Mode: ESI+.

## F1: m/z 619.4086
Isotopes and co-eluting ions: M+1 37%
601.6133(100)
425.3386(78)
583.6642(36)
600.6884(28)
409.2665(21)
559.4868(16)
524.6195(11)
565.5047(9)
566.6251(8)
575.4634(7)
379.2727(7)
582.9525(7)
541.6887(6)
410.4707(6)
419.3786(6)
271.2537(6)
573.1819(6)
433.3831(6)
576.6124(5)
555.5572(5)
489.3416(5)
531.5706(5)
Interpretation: Ion formula probably C34H51N8O3+. Some main peaks are unassigned, so the spectrum may be mixed. Elutes at 94.2 min. Energy setting: 35.

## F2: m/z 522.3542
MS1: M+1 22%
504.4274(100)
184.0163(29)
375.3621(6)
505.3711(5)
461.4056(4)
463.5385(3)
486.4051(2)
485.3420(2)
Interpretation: Ion formula probably C26H53NO7P+. This scan alone may not settle the call. Some main peaks are unassigned, so the spectrum may be mixed. Elutes at 94.3 min. Energy setting: 35.

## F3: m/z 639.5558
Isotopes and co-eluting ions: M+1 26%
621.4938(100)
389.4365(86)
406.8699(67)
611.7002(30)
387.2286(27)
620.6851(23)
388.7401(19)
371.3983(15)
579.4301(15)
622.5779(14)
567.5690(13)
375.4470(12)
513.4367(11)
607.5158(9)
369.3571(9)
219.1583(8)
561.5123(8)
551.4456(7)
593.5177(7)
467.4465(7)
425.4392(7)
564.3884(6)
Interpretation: Ion formula probably C39H75O6+. This scan alone may not settle the call. Some main peaks are unassigned, so the spectrum may be mixed. Elutes at 94.3 min. Energy setting: 35.

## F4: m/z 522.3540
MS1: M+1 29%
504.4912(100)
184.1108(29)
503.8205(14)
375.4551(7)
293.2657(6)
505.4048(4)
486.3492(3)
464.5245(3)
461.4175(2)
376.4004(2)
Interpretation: Ion formula probably C26H53NO7P+. This scan alone may not settle the call. Some main peaks are unassigned, so the spectrum may be mixed. Elutes at 94.2 min. Energy setting: 35.

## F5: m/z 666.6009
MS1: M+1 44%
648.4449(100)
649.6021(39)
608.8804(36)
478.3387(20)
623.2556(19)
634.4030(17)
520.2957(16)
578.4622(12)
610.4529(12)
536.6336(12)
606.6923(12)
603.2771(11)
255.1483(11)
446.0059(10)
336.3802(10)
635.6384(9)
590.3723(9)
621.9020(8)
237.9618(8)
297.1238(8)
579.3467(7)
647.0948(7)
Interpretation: Ion formula probably C41H80NO5+. This scan alone may not settle the call. Some main peaks are unassigned, so the spectrum may be mixed. Elutes at 94.5 min. Energy setting: 35.

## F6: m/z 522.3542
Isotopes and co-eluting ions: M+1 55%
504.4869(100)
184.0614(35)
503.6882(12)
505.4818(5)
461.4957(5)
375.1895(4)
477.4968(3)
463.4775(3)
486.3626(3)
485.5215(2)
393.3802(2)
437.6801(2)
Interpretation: Ion formula probably C26H53NO7P+. This scan alone may not settle the call. Some main peaks are unassigned, so the spectrum may be mixed. Elutes at 94.3 min. Energy setting: 35.

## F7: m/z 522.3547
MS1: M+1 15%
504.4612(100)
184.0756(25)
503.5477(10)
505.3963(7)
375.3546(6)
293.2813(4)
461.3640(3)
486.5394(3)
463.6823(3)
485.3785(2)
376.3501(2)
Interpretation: Ion formula probably C26H53NO7P+. This scan alone may not settle the call. Some main peaks are unassigned, so the spectrum may be mixed. Elutes at 94.2 min. Energy setting: 35.

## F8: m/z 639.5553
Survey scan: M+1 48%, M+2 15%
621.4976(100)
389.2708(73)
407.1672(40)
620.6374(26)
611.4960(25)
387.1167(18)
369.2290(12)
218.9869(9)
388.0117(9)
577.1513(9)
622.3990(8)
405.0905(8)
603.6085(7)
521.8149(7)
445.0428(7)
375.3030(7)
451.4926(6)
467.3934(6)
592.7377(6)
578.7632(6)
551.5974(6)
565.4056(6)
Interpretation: Ion formula probably C39H75O6+. This scan alone may not settle the call. Some main peaks are unassigned, so the spectrum may be mixed. Elutes at 94.5 min. Energy setting: 35.

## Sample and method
Listed for the study as a whole: Petroselinum crispum, blank sample
MS platform: LTQ-FT (Thermo Fisher Scientific)
Sample metadata: tissue: root; cultivar: Paramount; organism: Petroselinum crispum; treatment: cultivation shelf grown
Title: LC-MS analysis of parsley
